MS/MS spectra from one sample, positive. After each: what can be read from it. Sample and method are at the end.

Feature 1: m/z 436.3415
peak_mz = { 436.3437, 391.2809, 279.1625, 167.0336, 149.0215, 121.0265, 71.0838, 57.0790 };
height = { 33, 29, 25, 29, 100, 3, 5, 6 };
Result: Likely formula C26H42O4 ([M+NH4]+, ion C26H46NO4+). Class: Benzene and substituted derivatives. This scan alone may not settle the call. Eluted at 443 s.
Candidates for C26H42O4 [M+NH4]+, with the chance of each: Dinonyl phthalate, CCCCCCCCCOC(=O)c1ccccc1C(=O)OCCCCCCCCC, p=10% | Octyl decyl phthalate, CCCCCCCCCCOC(=O)c1ccccc1C(=O)OCCCCCCCC, p=5% | 1-O-heptyl 2-O-undecyl benzene-1,2-dicarboxylate, CCCCCCCCCCCOC(=O)c1ccccc1C(=O)OCCCCCCC, p=3% | bis(2-ethylheptyl) benzene-1,2-dicarboxylate, CCCCCC(CC)COC(=O)c1ccccc1C(=O)OCC(CC)CCCCC, p=3% | not listed, p=79%
Annotated peaks: 436.3437: C26H46NO4+ (precursor) | 391.2809: C24H39O4+ | 167.0336: C8H7O4+ | 149.0215: C8H5O3+

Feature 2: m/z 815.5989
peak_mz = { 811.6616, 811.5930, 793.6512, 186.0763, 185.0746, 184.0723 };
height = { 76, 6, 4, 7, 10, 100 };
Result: A weak lead: SM 43:8;O2, C48H83N2O6P, [M+H]+. Eluted at 447 s.
Annotated peaks: 184.0723: C5H15NO4P+

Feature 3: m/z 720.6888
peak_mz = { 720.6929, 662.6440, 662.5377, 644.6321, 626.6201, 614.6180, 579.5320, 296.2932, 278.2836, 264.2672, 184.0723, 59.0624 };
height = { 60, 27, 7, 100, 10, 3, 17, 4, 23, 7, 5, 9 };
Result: Ranked ion formulas (unconfirmed): C46H90NO4+ 0.38. Eluted at 522 s.

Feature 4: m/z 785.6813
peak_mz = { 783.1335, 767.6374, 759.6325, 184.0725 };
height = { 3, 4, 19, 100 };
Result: Best ion formula, uncertain: C46H94N2O5P+. Eluted at 442 s.
Annotated peaks: 184.0725: C5H15NO4P+

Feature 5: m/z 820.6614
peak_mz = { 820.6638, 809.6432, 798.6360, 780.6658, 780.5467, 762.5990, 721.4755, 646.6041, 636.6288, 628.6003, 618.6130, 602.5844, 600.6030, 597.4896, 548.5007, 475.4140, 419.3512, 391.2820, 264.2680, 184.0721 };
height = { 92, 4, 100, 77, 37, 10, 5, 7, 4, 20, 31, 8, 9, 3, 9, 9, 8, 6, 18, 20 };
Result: Composition C47H91NNaO8+; not identified further. Class: Sphingolipids. This ion alone may not settle the call. Eluted at 494 s.
Annotated peaks: 820.6638: C47H91NNaO8+ (precursor) | 264.2680: C18H34N+

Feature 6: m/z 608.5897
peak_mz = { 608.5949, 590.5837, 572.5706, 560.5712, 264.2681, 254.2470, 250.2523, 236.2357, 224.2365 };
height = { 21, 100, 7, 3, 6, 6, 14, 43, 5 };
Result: A weak lead: Cer 39:1;O2, C39H77NO3, [M+H]+. Eluted at 499 s.
Annotated peaks: 608.5949: C39H78NO3+ (precursor) | 590.5837: C39H76NO2+ | 572.5706: C39H74NO+ | 264.2681: C18H34N+ | 254.2470: C16H32NO+ | 250.2523: C17H32N+ | 236.2357: C16H30N+ | 224.2365: C15H30N+

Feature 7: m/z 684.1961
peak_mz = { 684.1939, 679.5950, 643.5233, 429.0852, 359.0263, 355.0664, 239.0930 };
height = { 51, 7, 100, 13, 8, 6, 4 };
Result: Likely siloxane background ion. Eluted at 488 s.

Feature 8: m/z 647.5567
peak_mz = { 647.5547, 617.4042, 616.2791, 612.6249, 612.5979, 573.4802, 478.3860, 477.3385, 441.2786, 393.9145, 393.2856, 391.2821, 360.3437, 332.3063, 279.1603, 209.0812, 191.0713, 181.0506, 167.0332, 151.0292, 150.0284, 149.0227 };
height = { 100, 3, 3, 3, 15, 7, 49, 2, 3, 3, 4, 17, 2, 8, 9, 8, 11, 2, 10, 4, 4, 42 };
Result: Composition C39H76NaO5+; not identified further. This ion alone may not settle the call. Eluted at 533 s.

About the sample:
Organism: Homo sapiens
Material: plasma
Data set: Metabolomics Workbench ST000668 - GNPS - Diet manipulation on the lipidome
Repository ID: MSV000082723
